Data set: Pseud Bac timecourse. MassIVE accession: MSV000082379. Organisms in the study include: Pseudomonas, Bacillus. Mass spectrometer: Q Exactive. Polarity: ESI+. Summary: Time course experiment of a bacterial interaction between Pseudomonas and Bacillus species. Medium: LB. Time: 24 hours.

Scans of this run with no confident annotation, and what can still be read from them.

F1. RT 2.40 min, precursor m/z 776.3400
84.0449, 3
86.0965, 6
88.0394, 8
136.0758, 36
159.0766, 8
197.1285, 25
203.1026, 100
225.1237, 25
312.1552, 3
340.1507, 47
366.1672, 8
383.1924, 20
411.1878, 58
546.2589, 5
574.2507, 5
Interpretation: Low-mass fragments fit 159.0766 C6H11N2O3+, 136.0758 C8H10NO+, 88.0394 C3H6NO2+, 86.0965 C5H12N+. Commonly read as 136.0758 (tyrosine immonium), though other structures fit.

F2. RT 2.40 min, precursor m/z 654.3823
86.0965, 19 [C5H12N+]
98.0601, 5 [C5H8NO+]
126.0550, 7 [C6H8NO2+]
155.1180, 2
167.1180, 4
183.1137, 3
183.1492, 21 [C10H19N2O+]
195.1129, 6 [C10H15N2O2+]
200.1394, 15 [C9H18N3O2+]
211.1442, 19 [C11H19N2O2+]
215.1390, 3
228.1344, 5 [C10H18N3O3+]
229.1547, 3
233.1497, 4
308.1965, 10 [C16H26N3O3+]
312.1916, 5 [C15H26N3O4+]
325.1872, 4
326.2072, 3
330.2023, 13 [C15H28N3O5+]
409.2440, 2
427.2553, 100 [C20H35N4O6+]
Interpretation: Tentatively CCC(C)C(NC(=O)C(N)CC(N)=O)C(=O)N1CCCC1C(=O)N1CCCC1C(=O)NC(CC(C)C)C(=O)NC(C(=O)O)C(C)O or a related isomer (C30H51N7O9, [M+H]+). Class: Polypeptides. Estimated probability 0.51.
Ranked candidates for C30H51N7O9 [M+H]+: CCC(C)C(NC(=O)C(N)CC(N)=O)C(=O)N1CCCC1C(=O)N1CCCC1C(=O)NC(CC(C)C)C(=O)NC(C(=O)O)C(C)O, p=51%; CC(C)CC(NC(=O)C1CCCN1C(=O)C1CCCN1C(=O)C(CC(C)C)NC(=O)C(N)CC(N)=O)C(=O)NC(C(=O)O)C(C)O, p=6%; CCC(C)C(NC(=O)C1CCCN1C(=O)C1CCCN1C(=O)C(NC(=O)C(N)CC(N)=O)C(C)CC)C(=O)NC(C(=O)O)C(C)O (in silico), p=3%; not listed, p=40%

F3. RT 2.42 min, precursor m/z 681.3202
86.0966, 1
211.1055, 1
229.1555, 1
285.1213, 2 [C14H18N2NaO3+]
307.1750, 1
308.1584, 6 [C13H23N3NaO4+]
326.2086, 2
382.1746, 1
409.2210, 17
437.2165, 2
455.2273, 11
490.2755, 1
511.2126, 2 [C19H32N6NaO9+ (loss of C13H14)]
534.2729, 1
552.2798, 27 [C27H39N5NaO6+ (loss of C5H7NO3)]
635.3143, 2 [C31H44N6NaO7+ (loss of CH2O2)]
663.3070, 3
681.3226, 100 [C32H46N6NaO9+ precursor]
Interpretation: Tentatively CC(NC(=O)C(N)C(C)C)C(=O)N1CCCC1C(=O)NC(Cc1ccccc1)C(=O)N1CCCC1C(=O)NC(CCC(=O)O)C(=O)O or a related isomer (C32H46N6O9, [M+Na]+). Estimated probability 0.51.
Ranked candidates for C32H46N6O9 [M+Na]+: CC(NC(=O)C(N)C(C)C)C(=O)N1CCCC1C(=O)NC(Cc1ccccc1)C(=O)N1CCCC1C(=O)NC(CCC(=O)O)C(=O)O, p=35%; not listed, p=65%

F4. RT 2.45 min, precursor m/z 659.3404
86.0965, 2
120.0810, 4 [C8H10N+]
148.0603, 3
171.1130, 3
217.1340, 24 [C13H17N2O+]
245.1128, 100 [C10H17N2O5+]
268.1667, 5
387.2398, 4
415.2333, 3
489.2350, 15 [C24H33N4O7+ (loss of C8H14N2O2)]
659.3340, 3 [C32H47N6O9+ precursor]
Interpretation: [M+H]+ of C32H46N6O9; probably CC(NC(=O)C(N)C(C)C)C(=O)N1CCCC1C(=O)NC(Cc1ccccc1)C(=O)N1CCCC1C(=O)NC(CCC(=O)O)C(=O)O or a near isomer. Class: Carboxylic acids and derivatives. Estimated probability 0.79.
Ranked candidates for C32H46N6O9 [M+H]+: CC(NC(=O)C(N)C(C)C)C(=O)N1CCCC1C(=O)NC(Cc1ccccc1)C(=O)N1CCCC1C(=O)NC(CCC(=O)O)C(=O)O, p=79%; not listed, p=21%

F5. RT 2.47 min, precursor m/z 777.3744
77.9101, 3
86.0970, 3 [C5H12N+]
98.9911, 3
110.0721, 3 [C5H8N3+]
112.0281, 3
114.8440, 3
120.0818, 3
150.0337, 3
155.0431, 3
169.0133, 3 [C7H5O5+]
197.1254, 4
209.1607, 3 [C7H21N4O3+]
226.1220, 3 [C15H16NO+]
279.2657, 4 [C17H36NaO+]
319.1739, 4
349.1497, 5
365.1821, 6
428.2155, 17
462.2332, 38
544.5779, 4
575.3174, 42
664.2928, 12
777.3774, 100 [C33H54N8NaO12+ precursor]
Interpretation: Ion formula probably C33H54N8NaO12+. This scan alone may not settle the call. Estimated probability 0.73.

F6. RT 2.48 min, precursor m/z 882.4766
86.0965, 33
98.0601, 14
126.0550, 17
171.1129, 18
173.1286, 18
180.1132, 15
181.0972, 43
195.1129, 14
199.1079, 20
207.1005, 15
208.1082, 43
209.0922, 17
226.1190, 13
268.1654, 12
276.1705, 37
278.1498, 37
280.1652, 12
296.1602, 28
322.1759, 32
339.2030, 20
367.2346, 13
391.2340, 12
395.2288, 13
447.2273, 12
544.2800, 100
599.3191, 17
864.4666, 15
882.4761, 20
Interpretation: Precursor loses H2O to 864.4666. Low-mass fragments fit 173.1286 C8H17N2O2+, 171.1129 C8H15N2O2+, 126.0550 C6H8NO2+, 98.0601 C5H8NO+, 86.0965 C5H12N+. Commonly read as 86.0965 (leucine or isoleucine immonium), though other structures fit.

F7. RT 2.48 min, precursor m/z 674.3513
84.0448, 6 [C4H6NO+]
98.0602, 16 [C5H8NO+]
101.0712, 10 [C4H9N2O+]
115.0867, 25 [C5H11N2O+]
118.0864, 11 [C5H12NO2+]
120.0808, 100 [C8H10N+]
126.0550, 15 [C6H8NO2+]
195.1129, 7 [C10H15N2O2+]
198.0881, 5 [C8H12N3O3+]
198.1238, 16 [C9H16N3O2+]
216.0985, 5
217.1338, 98 [C13H17N2O+]
226.1188, 65 [C10H16N3O3+]
245.1286, 50 [C14H17N2O2+]
305.1593, 6 [C14H25O7+]
313.1505, 11
315.1656, 11
323.1712, 14
342.1828, 6
412.2154, 6 [C13H30N7O8+]
413.2027, 7 [C18H29N4O7+]
428.2139, 5 [C18H30N5O7+]
430.2293, 44 [C18H32N5O7+]
442.2447, 6
470.2404, 13
527.2821, 61 [C23H39N6O8+ (loss of C9H9NO)]
557.2695, 7
674.3515, 80 [C32H48N7O9+ precursor]
Interpretation: [M+H]+ of C32H47N7O9; probably CC(C)C(NC(=O)C(CO)NC(=O)C(CCC(N)=O)NC(=O)C1CCCN1C(=O)C1CCCN1C(=O)C(N)Cc1ccccc1)C(=O)O or a near isomer. Class: Polypeptides. Estimated probability 0.75.
Ranked candidates for C32H47N7O9 [M+H]+: CC(C)C(NC(=O)C(CO)NC(=O)C(CCC(N)=O)NC(=O)C1CCCN1C(=O)C1CCCN1C(=O)C(N)Cc1ccccc1)C(=O)O, p=75%; not listed, p=25%

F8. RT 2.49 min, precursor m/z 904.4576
77.9792, 2
86.0968, 3 [C5H12N+]
179.9297, 2
187.1444, 4 [C9H19N2O2+]
194.8265, 2
292.1291, 2
331.1637, 2
333.1892, 17
336.1542, 2
345.1885, 3
374.3571, 2
391.1959, 3
566.2646, 4
612.3145, 4
613.2958, 4
628.3454, 13
656.3440, 10
657.3245, 8
683.3819, 3
709.4088, 2
710.4014, 3
727.4181, 9
755.4140, 9
756.3903, 8
773.4144, 5
886.4484, 49 [C42H64N9O10S+ (loss of H2O)]
887.4323, 83 [C42H63N8O11S+ (loss of NH3)]
904.4594, 100 [C42H66N9O11S+ precursor]
Interpretation: Ion formula probably C42H66N9O11S+. This scan alone may not settle the call. Estimated probability 0.73.

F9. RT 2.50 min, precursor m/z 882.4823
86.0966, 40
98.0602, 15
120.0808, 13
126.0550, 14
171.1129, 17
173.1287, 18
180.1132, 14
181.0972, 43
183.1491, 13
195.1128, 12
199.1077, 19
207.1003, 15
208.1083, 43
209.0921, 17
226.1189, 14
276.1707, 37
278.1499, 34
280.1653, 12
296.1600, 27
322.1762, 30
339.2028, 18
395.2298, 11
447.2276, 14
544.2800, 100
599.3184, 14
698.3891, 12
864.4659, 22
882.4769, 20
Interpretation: Low-mass fragments fit 173.1287 C8H17N2O2+, 171.1129 C8H15N2O2+, 126.0550 C6H8NO2+, 120.0808 C8H10N+, 98.0602 C5H8NO+, 86.0966 C5H12N+. Commonly read as 86.0966 (leucine or isoleucine immonium), though other structures fit.

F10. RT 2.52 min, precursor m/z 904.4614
86.0968, 6 [C5H12N+]
129.1016, 6 [C6H13N2O+]
132.0196, 4
169.1332, 8 [C9H17N2O+]
187.1438, 21 [C9H19N2O2+]
202.9411, 5
215.1399, 7 [C10H19N2O3+]
217.0816, 6
263.9962, 6
333.1901, 20 [C16H29O7+]
336.1500, 6
432.9203, 4
586.6136, 5
612.3128, 10
628.3481, 7
665.4934, 5 [C39H65N6OS+]
727.4019, 6
729.0729, 5
886.4460, 60 [C42H64N9O10S+ (loss of H2O)]
887.4307, 86 [C42H63N8O11S+ (loss of NH3)]
904.4615, 100 [C42H66N9O11S+ precursor]
Interpretation: Ion formula probably C42H66N9O11S+. This scan alone may not settle the call. Estimated probability 0.75.

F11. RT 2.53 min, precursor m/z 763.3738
86.0966, 3 [C5H12N+]
379.8768, 2
464.9164, 2
481.4984, 2
506.2750, 16
527.2972, 3
552.0470, 2
552.2775, 2
648.3467, 3 [C32H47N7NaO6+ (loss of C4H5NO3)]
649.3301, 12
674.3638, 24
746.3492, 32 [C36H49N7NaO9+ (loss of NH3)]
760.0801, 3
763.3768, 100 [C36H52N8NaO9+ precursor]
Interpretation: Likely formula C36H52N8O9 ([M+Na]+, ion C36H52N8NaO9+). Estimated probability 0.80.
Ranked candidates for C36H52N8O9 [M+Na]+: CCC(C)C(NC(=O)C1CCCN1C(=O)CNC(=O)C1CCCN1C(=O)C(N)Cc1ccccc1)C(=O)N1CCCC1C(=O)NC(CC(N)=O)C(=O)O, p=30%; not listed, p=70%

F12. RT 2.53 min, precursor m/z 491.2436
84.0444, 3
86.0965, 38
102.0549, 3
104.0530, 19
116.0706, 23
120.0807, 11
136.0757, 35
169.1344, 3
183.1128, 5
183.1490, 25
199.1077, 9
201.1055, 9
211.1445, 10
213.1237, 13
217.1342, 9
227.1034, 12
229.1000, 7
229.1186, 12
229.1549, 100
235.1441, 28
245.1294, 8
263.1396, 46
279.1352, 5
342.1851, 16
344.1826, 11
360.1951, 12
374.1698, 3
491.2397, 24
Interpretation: Low-mass fragments fit 136.0757 C8H10NO+, 120.0807 C8H10N+, 116.0706 C5H10NO2+, 86.0965 C5H12N+. Commonly read as 136.0757 (tyrosine immonium), 86.0965 (leucine or isoleucine immonium), though other structures fit.

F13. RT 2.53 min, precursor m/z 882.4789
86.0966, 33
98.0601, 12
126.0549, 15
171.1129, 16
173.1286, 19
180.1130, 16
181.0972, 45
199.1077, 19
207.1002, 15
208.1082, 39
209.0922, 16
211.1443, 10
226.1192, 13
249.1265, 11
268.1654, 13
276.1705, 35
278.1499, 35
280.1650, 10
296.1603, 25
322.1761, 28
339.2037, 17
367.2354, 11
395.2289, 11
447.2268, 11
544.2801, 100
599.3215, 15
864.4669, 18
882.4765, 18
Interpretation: Precursor loses H2O to 864.4669. Low-mass fragments fit 173.1286 C8H17N2O2+, 171.1129 C8H15N2O2+, 126.0549 C6H8NO2+, 98.0601 C5H8NO+, 86.0966 C5H12N+. Commonly read as 86.0966 (leucine or isoleucine immonium), though other structures fit.

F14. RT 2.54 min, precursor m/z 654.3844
86.0965, 18 [C5H12N+]
98.0600, 5 [C5H8NO+]
120.0808, 3
126.0550, 7 [C6H8NO2+]
167.1178, 2
183.1140, 4
183.1492, 21 [C10H19N2O+]
195.1128, 5 [C10H15N2O2+]
200.1393, 14 [C9H18N3O2+]
211.1441, 16 [C11H19N2O2+]
215.1391, 3
217.1338, 6 [C13H17N2O+]
228.1349, 4 [C10H18N3O3+]
229.1552, 3
233.1288, 2
233.1500, 3
245.1277, 4
308.1964, 10 [C16H26N3O3+]
312.1918, 5 [C15H26N3O4+]
325.1884, 3
326.2087, 4
330.2026, 11
409.2446, 3
426.1996, 4
427.2554, 100 [C20H35N4O6+]
Interpretation: Likely formula C30H51N7O9 ([M+H]+, ion C30H52N7O9+). Class: Polypeptides. This scan alone may not settle the call. Estimated probability 0.87.
Ranked candidates for C30H51N7O9 [M+H]+: CCC(C)C(NC(=O)C(N)CC(N)=O)C(=O)N1CCCC1C(=O)N1CCCC1C(=O)NC(CC(C)C)C(=O)NC(C(=O)O)C(C)O, p=42%; CC(C)CC(NC(=O)C1CCCN1C(=O)C1CCCN1C(=O)C(CC(C)C)NC(=O)C(N)CC(N)=O)C(=O)NC(C(=O)O)C(C)O, p=5%; not listed, p=53%

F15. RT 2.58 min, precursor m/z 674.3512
84.0444, 8 [C4H6NO+]
86.0964, 5 [C5H12N+]
98.0601, 16 [C5H8NO+]
101.0712, 11 [C4H9N2O+]
115.0867, 19 [C5H11N2O+]
118.0863, 9 [C5H12NO2+]
120.0808, 92 [C8H10N+]
126.0551, 14 [C6H8NO2+]
195.1127, 8 [C10H15N2O2+]
198.1239, 17 [C9H16N3O2+]
217.1338, 100 [C13H17N2O+]
226.1188, 63 [C10H16N3O3+]
229.1548, 9 [C11H21N2O3+]
244.1288, 6 [C10H18N3O4+]
245.1285, 46 [C14H17N2O2+]
313.1495, 10
315.1652, 12
323.1719, 9 [C15H23N4O4+]
410.2034, 6 [C18H28N5O6+]
412.2208, 5
413.2039, 7 [C18H29N4O7+]
428.2144, 6 [C18H30N5O7+]
430.2293, 40 [C18H32N5O7+]
470.2365, 14 [C19H32N7O7+]
527.2823, 59 [C23H39N6O8+ (loss of C9H9NO)]
557.2730, 5
656.3431, 5
674.3523, 81 [C32H48N7O9+ precursor]
Interpretation: [M+H]+ of C32H47N7O9; probably CC(C)C(NC(=O)C(CO)NC(=O)C(CCC(N)=O)NC(=O)C1CCCN1C(=O)C1CCCN1C(=O)C(N)Cc1ccccc1)C(=O)O or a near isomer. Class: Polypeptides. Estimated probability 0.75.
Ranked candidates for C32H47N7O9 [M+H]+: CC(C)C(NC(=O)C(CO)NC(=O)C(CCC(N)=O)NC(=O)C1CCCN1C(=O)C1CCCN1C(=O)C(N)Cc1ccccc1)C(=O)O, p=75%; not listed, p=25%

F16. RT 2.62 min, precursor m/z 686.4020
86.0966, 4 [C5H12N+]
112.0867, 15 [C5H10N3+]
120.0809, 3 [C8H10N+]
126.1136, 2
127.0863, 3 [C6H11N2O+]
130.1745, 2
140.0825, 2 [C6H10N3O+]
154.0973, 3 [C7H12N3O+]
155.0814, 9 [C7H11N2O2+]
157.1084, 8 [C6H13N4O+]
169.1088, 25 [C7H13N4O+]
197.1033, 12 [C8H13N4O2+]
199.1071, 3
217.1344, 5 [C13H17N2O+]
227.1022, 4 [C10H15N2O4+]
229.1547, 18 [C11H21N2O3+]
413.2318, 3 [C25H33O5+]
429.2331, 3
442.9102, 2
556.2872, 4 [C27H38N7O6+ (loss of C6H14N2O)]
573.3133, 9 [C27H41N8O6+ (loss of C6H11NO)]
638.8817, 2
669.3688, 4
686.3996, 100 [C33H52N9O7+ precursor]
Interpretation: Tentatively CCC(C)C(NC(=O)C1CCCN1C(=O)C(Cc1ccccc1)NC(=O)C1CCCN1C(=O)CNC(=O)C(N)CCCNC(=N)N)C(=O)O or a related isomer (C33H51N9O7, [M+H]+). Class: Polypeptides. Estimated probability 0.66.
Ranked candidates for C33H51N9O7 [M+H]+: CCC(C)C(NC(=O)C1CCCN1C(=O)C(Cc1ccccc1)NC(=O)C1CCCN1C(=O)CNC(=O)C(N)CCCNC(=N)N)C(=O)O, p=66%; not listed, p=34%

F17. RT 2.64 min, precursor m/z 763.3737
84.9931, 3
211.1445, 4 [C11H19N2O2+]
506.2764, 14
572.9022, 4
649.3357, 13 [C34H45N6O7+ (loss of C2H7N2NaO2)]
674.3583, 29
746.3465, 32 [C36H49N7NaO9+ (loss of NH3)]
763.3749, 100 [C36H52N8NaO9+ precursor]
Interpretation: Likely formula C36H52N8O9 ([M+Na]+, ion C36H52N8NaO9+). Estimated probability 0.80.
Ranked candidates for C36H52N8O9 [M+Na]+: CCC(C)C(NC(=O)C1CCCN1C(=O)CNC(=O)C1CCCN1C(=O)C(N)Cc1ccccc1)C(=O)N1CCCC1C(=O)NC(CC(N)=O)C(=O)O, p=30%; not listed, p=70%

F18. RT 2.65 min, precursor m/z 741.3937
86.0967, 9 [C5H12N+]
115.0869, 5 [C5H11N2O+]
120.0807, 27 [C8H10N+]
127.0867, 18 [C6H11N2O+]
133.0606, 9 [C4H9N2O3+]
155.0816, 77 [C7H11N2O2+]
167.0819, 6 [C8H11N2O2+]
183.1494, 66 [C10H19N2O+]
188.1435, 19 [C13H18N+]
211.1438, 10 [C11H19N2O2+]
213.0866, 10 [C9H13N2O4+]
217.1336, 23 [C13H17N2O+]
230.1137, 100 [C9H16N3O4+]
240.1711, 16 [C12H22N3O2+]
245.1289, 12 [C14H17N2O2+]
252.1340, 26 [C12H18N3O3+]
257.1292, 6 [C15H17N2O2+]
284.1407, 10 [C18H20O3+•]
285.1957, 13 [C18H25N2O+]
302.1502, 10 [C16H20N3O3+]
337.2231, 55
365.2184, 24
370.2145, 5
484.2922, 38
512.2858, 36
594.3218, 9
724.3679, 6 [C36H50N7O9+ (loss of NH3)]
741.3945, 91 [C36H53N8O9+ precursor]
Interpretation: Likely formula C36H52N8O9 ([M+H]+, ion C36H53N8O9+). Estimated probability 0.85.
Ranked candidates for C36H52N8O9 [M+H]+: CCC(C)C(NC(=O)C1CCCN1C(=O)CNC(=O)C1CCCN1C(=O)C(N)Cc1ccccc1)C(=O)N1CCCC1C(=O)NC(CC(N)=O)C(=O)O, p=47%; not listed, p=53%

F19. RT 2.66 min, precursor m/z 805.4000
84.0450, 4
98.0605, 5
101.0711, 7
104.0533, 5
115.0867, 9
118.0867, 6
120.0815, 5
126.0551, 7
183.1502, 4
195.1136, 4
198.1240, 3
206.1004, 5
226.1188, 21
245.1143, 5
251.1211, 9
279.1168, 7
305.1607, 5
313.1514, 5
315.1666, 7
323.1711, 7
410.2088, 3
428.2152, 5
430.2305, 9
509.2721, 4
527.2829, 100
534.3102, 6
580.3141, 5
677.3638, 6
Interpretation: Low-mass fragments fit 126.0551 C6H8NO2+, 118.0867 C5H12NO2+, 115.0867 C5H11N2O+, 101.0711 C4H9N2O+, 98.0605 C5H8NO+.
